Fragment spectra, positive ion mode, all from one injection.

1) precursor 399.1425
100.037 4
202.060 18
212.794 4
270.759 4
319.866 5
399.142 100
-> Tentative composition C20H24NaO7+. Confidence 0.78. RT = 2.5 min.
Peak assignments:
  399.142 precursor
  202.060 C10H11NaO3+•

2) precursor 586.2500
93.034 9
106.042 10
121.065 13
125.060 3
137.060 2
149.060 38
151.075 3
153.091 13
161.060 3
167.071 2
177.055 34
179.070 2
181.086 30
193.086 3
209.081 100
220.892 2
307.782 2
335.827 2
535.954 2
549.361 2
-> Tentatively Citrusin B, COc1cc(C(O)C(CO)Oc2c(OC)cc(C=CCO)cc2OC)ccc1OC1OC(CO)C(O)C(O)C1O or a related isomer (C27H36O13, [M+NH4]+). Confidence 0.52. RT = 2.5 min.
Chance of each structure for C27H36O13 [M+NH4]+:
  Citrusin B, COc1cc(C(O)C(CO)Oc2c(OC)cc(C=CCO)cc2OC)ccc1OC1OC(CO)C(O)C(O)C1O, p=30%
  Guaiacylglycerol beta-sinapyl ether 7-O-glucoside, COc1cc(C(OC2OC(CO)C(O)C(O)C2O)C(CO)Oc2c(OC)cc(C=CCO)cc2OC)ccc1O, p=11%
  COc1cc(C(O)C(CO)Oc2c(OC)cc(C=CCOC3OC(CO)C(O)C(O)C3O)cc2OC)ccc1O, p=3%
  other, p=56%
Peak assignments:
  209.081 C11H13O4+
  181.086 C10H13O3+
  177.055 C10H9O3+
  153.091 C9H13O2+
  149.060 C9H9O2+
  121.065 C8H9O+
  106.042 C7H6O+•
  93.034 C6H5O+

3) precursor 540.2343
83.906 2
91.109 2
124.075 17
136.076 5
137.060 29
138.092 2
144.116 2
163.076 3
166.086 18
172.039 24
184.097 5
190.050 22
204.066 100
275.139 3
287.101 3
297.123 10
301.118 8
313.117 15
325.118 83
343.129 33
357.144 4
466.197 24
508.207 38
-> Tentative composition C28H34N3O8+. Confidence 0.66. RT = 2.7 min.
Peak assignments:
  508.207 C27H30N3O7+ (CH4O lost)
  466.197 C25H28N3O6+ (C3H6O2 lost)
  343.129 C18H19N2O5+ (C10H15NO3 lost)
  325.118 C18H17N2O4+
  301.118 C16H17N2O4+
  204.066 C11H10NO3+
  190.050 C10H8NO3+
  184.097 C9H14NO3+
  172.039 C10H6NO2+
  166.086 C9H12NO2+
  137.060 C8H9O2+
  136.076 C8H10NO+
  124.075 C7H10NO+

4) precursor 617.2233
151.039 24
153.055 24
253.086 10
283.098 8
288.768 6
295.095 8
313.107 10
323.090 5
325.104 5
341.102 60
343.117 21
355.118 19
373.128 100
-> Tentative composition C31H37O13+. Confidence 0.76. RT = 2.7 min.
Peak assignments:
  373.128 C20H21O7+
  355.118 C20H19O6+
  343.117 C19H19O6+
  341.102 C19H17O6+
  313.107 C18H17O5+
  253.086 C16H13O3+
  153.055 C8H9O3+
  151.039 C8H7O3+

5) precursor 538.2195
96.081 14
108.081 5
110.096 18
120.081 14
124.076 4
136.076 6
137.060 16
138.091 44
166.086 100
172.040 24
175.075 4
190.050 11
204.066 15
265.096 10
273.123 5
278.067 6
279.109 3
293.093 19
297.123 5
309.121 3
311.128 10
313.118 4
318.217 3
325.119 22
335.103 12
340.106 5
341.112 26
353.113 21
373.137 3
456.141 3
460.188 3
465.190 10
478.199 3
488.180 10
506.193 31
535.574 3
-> C28H32N3O8+; most likely C28H31N3O8 as [M+H]+. No structure assigned. Confidence 0.81. RT = 2.8 min.
Peak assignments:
  506.193 C27H28N3O7+ (CH4O lost)
  353.113 C19H17N2O5+ (C9H15NO3 lost)
  341.112 C18H17N2O5+ (C10H15NO3 lost)
  335.103 C19H15N2O4+
  325.119 C18H17N2O4+
  313.118 C17H17N2O4+
  311.128 C19H19O4+
  297.123 C17H17N2O3+
  293.093 C17H13N2O3+
  278.067 C13H12NO6+
  273.123 C15H17N2O3+
  265.096 C16H13N2O2+
  204.066 C11H10NO3+
  190.050 C10H8NO3+
  172.040 C10H6NO2+
  166.086 C9H12NO2+
  138.091 C8H12NO+
  137.060 C8H9O2+
  136.076 C8H10NO+
  124.076 C7H10NO+
  120.081 C8H10N+
  110.096 C7H12N+
  108.081 C7H10N+
  96.081 C6H10N+

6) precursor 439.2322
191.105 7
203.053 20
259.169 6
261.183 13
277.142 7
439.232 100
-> Tentative composition C21H36NaO8+. A better scan would help confirm this. Confidence 0.59. RT = 2.9 min.
Peak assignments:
  439.232 precursor
  277.142 C14H22NaO4+ (C7H14O4 lost)
  261.183 C15H26NaO2+ (C6H10O6 lost)
  203.053 C6H12NaO6+
  191.105 C10H16NaO2+

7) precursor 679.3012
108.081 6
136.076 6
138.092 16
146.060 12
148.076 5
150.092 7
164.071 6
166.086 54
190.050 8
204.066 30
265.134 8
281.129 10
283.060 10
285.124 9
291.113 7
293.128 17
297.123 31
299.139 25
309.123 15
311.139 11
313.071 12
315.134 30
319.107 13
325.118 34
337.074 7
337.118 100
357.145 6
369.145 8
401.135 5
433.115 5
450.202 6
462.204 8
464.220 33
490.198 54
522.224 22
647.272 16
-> Tentatively Hv-NCC-1, COC(=O)C1C(=O)c2c([nH]c(Cc3[nH]c(C=O)c(C)c3CCO)c2C)C1c1[nH]c(CC2NC(=O)C(C(O)CO)=C2C)c(C)c1CCC(=O)O (C35H42N4O10, [M+H]+). Class: Tetrapyrroles and derivatives. Confidence 0.55. RT = 2.9 min.
Chance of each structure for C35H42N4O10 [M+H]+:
  Hv-NCC-1, COC(=O)C1C(=O)c2c([nH]c(Cc3[nH]c(C=O)c(C)c3CCO)c2C)C1c1[nH]c(CC2NC(=O)C(C(O)CO)=C2C)c(C)c1CCC(=O)O, p=55%
  other, p=45%
Peak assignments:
  647.272 C34H39N4O9+ (CH4O lost)
  522.224 C28H32N3O7+ (C7H11NO3 lost)
  490.198 C27H28N3O6+ (C8H15NO4 lost)
  462.204 C26H28N3O5+
  450.202 C25H28N3O5+
  433.115 C22H17N4O6+
  401.135 C20H21N2O7+
  369.145 C20H21N2O5+
  357.145 C19H21N2O5+
  337.118 C19H17N2O4+
  325.118 C18H17N2O4+
  319.107 C19H15N2O3+
  315.134 C17H19N2O4+
  313.071 C17H13O6+
  311.139 C18H19N2O3+
  309.123 C18H17N2O3+
  299.139 C17H19N2O3+
  297.123 C17H17N2O3+
  293.128 C18H17N2O2+
  291.113 C18H15N2O2+
  285.124 C16H17N2O3+
  283.060 C16H11O5+
  281.129 C17H17N2O2+
  265.134 C17H17N2O+
  204.066 C11H10NO3+
  190.050 C10H8NO3+
  166.086 C9H12NO2+
  164.071 C9H10NO2+
  150.092 C9H12NO+
  148.076 C9H10NO+
  146.060 C9H8NO+
  138.092 C8H12NO+
  136.076 C8H10NO+
  108.081 C7H10N+

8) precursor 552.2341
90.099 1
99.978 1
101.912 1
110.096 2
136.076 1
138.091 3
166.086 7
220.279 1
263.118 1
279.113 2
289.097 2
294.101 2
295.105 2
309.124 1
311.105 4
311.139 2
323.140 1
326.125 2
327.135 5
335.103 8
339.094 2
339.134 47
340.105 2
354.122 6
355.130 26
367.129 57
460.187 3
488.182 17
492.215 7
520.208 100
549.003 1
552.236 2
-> C29H34N3O8+; most likely C29H33N3O8 as [M+H]+. No structure assigned. Class: Tetrapyrroles and derivatives. Confidence 0.76. RT = 3.0 min.
Peak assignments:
  552.236 precursor
  520.208 C28H30N3O7+ (CH4O lost)
  488.182 C27H26N3O6+ (C2H8O2 lost)
  367.129 C20H19N2O5+ (C9H15NO3 lost)
  355.130 C19H19N2O5+ (C10H15NO3 lost)
  339.134 C19H19N2O4+
  335.103 C19H15N2O4+
  327.135 C18H19N2O4+
  166.086 C9H12NO2+

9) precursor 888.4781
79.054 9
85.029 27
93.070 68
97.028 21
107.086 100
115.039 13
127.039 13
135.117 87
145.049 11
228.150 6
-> Fragments with one fitting formula: 135.117 C10H15+, 127.039 C6H7O3+, 115.039 C5H7O3+, 107.086 C8H11+, 97.028 C5H5O2+, 93.070 C7H9+, 85.029 C4H5O2+, 79.054 C6H7+. RT = 3.1 min

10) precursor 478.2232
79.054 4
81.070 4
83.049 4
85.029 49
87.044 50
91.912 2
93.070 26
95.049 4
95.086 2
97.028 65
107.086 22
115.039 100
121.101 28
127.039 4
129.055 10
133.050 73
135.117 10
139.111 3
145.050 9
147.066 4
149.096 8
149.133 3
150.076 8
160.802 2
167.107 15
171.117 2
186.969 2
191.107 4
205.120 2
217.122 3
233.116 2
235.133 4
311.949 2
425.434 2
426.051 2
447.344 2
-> Candidate ion formulas, none certain: C28H32NO6+ 0.82. If C28H32NO6+: fragments: 167.107 C10H15O2+, 150.076 C5H12NO4+, 149.096 C10H13O+, 147.066 C6H11O4+, 145.050 C6H9O4+, 135.117 C10H15+, 133.050 C5H9O4+, 129.055 C6H9O3+, 121.101 C9H13+, 115.039 C5H7O3+, 107.086 C8H11+, 97.028 C5H5O2+, 93.070 C7H9+, 87.044 C4H7O2+, 85.029 C4H5O2+. RT = 3.1 min

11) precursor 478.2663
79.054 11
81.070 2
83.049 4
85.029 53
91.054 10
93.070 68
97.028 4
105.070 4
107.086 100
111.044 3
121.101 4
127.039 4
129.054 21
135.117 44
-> C22H40NO10+; most likely C22H36O10 as [M+NH4]+. No structure assigned. A better scan would help confirm this. Confidence 0.88. RT = 3.3 min.
Peak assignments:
  135.117 C10H15+
  129.054 C6H9O3+
  121.101 C9H13+
  107.086 C8H11+
  93.070 C7H9+
  91.054 C7H7+
  85.029 C4H5O2+
  83.049 C5H7O+
  79.054 C6H7+

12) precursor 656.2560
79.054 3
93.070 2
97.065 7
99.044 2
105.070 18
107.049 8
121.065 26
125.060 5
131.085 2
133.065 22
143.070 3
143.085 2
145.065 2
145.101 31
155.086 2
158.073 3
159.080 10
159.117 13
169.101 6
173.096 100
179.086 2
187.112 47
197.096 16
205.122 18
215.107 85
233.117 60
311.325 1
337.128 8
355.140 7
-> Candidate ion formulas, none certain: C30H42NO15+ 0.82. Top candidate: [M+NH4]+ of C30H38O15. If C30H42NO15+: fragment formulas: 355.140 C17H23O8+, 337.128 C17H21O7+, 233.117 C14H17O3+, 215.107 C14H15O2+, 205.122 C13H17O2+, 197.096 C14H13O+, 187.112 C13H15O+, 173.096 C12H13O+, 169.101 C13H13+, 159.117 C12H15+, 159.080 C11H11O+, 145.101 C11H13+, 133.065 C9H9O+, 125.060 C7H9O2+, 121.065 C8H9O+, 107.049 C7H7O+, 105.070 C8H9+, 97.065 C6H9O+. RT = 3.3 min

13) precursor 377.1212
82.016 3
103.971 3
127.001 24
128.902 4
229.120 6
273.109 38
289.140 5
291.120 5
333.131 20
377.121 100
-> C17H22NaO8+; most likely C17H22O8 as [M+Na]+. No structure assigned. Class: Carboxylic acids and derivatives. Confidence 0.97. RT = 3.4 min.
Peak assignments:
  377.121 precursor
  333.131 C16H22NaO6+ (CO2 lost)
  291.120 C14H20NaO5+ (C3H2O3 lost)
  229.120 C13H18NaO2+ (C4H4O6 lost)
  127.001 C3H4NaO4+

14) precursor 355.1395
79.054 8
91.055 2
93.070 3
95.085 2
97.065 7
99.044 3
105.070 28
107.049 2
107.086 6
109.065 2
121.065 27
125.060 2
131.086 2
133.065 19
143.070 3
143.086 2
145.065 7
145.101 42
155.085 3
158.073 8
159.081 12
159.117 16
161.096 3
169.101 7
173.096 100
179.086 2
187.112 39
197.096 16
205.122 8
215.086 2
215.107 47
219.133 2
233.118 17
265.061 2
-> C17H23O8+; most likely C17H22O8 as [M+H]+. No structure assigned. Confidence 0.86. RT = 3.4 min.
Peak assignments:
  233.118 C14H17O3+ (C3H6O5 lost)
  215.107 C14H15O2+ (C3H8O6 lost)
  205.122 C13H17O2+ (C4H6O6 lost)
  197.096 C14H13O+ (C3H10O7 lost)
  187.112 C13H15O+ (C4H8O7 lost)
  173.096 C12H13O+ (C5H10O7 lost)
  169.101 C13H13+ (C4H10O8 lost)
  159.117 C12H15+ (C5H8O8 lost)
  159.081 C11H11O+ (C6H12O7 lost)
  145.101 C11H13+
  145.065 C10H9O+
  133.065 C9H9O+
  121.065 C8H9O+
  107.086 C8H11+
  105.070 C8H9+
  97.065 C6H9O+
  79.054 C6H7+

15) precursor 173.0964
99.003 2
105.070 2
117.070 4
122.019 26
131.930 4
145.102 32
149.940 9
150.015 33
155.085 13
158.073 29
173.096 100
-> Ion formula C12H13O+; adduct and structure open. Confidence 0.99. RT = 3.4 min.
Peak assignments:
  173.096 precursor
  158.073 C11H10O+•
  155.085 C12H11+ (H2O lost)
  145.102 C11H13+ (CO lost)
  117.070 C9H9+ (C3H4O lost)
  105.070 C8H9+ (C4H4O lost)

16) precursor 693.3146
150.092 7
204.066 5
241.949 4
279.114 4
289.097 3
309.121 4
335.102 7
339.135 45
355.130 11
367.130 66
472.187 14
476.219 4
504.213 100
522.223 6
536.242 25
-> Tentative composition C36H45N4O10+. Confidence 0.61. RT = 3.6 min.
Chance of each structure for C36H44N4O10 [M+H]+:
  COC(=O)CCc1c(C2c3[nH]c(Cc4[nH]c(C=O)c(C)c4CCO)c(C)c3C(=O)C2C(=O)OC)[nH]c(CC2NC(=O)C(C(O)CO)=C2C)c1C (in silico), p=7%
  COC(=O)C1C(=O)c2c([nH]c(Cc3[nH]c(C=O)c(C)c3CCCO)c2C)C1c1[nH]c(CC2NC(=O)C(C(O)CO)=C2C)c(C)c1CCC(=O)O (in silico), p=3%
  other, p=90%
Peak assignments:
  522.223 C28H32N3O7+ (C8H13NO3 lost)
  504.213 C28H30N3O6+ (C8H15NO4 lost)
  476.219 C27H30N3O5+
  472.187 C27H26N3O5+
  367.130 C20H19N2O5+
  355.130 C19H19N2O5+
  339.135 C19H19N2O4+
  335.102 C19H15N2O4+
  204.066 C11H10NO3+
  150.092 C9H12NO+

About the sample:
Source: Cucumis melo
Mass spectrometer: Q Exactive
Study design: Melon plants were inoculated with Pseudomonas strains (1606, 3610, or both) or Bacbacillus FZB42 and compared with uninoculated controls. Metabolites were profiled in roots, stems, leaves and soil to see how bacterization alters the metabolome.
Material: stem 2
Treatment: Pseudomonas 1606 and 3610 together
Project: bacterized plants
Tags: Bacterized plants
Accession: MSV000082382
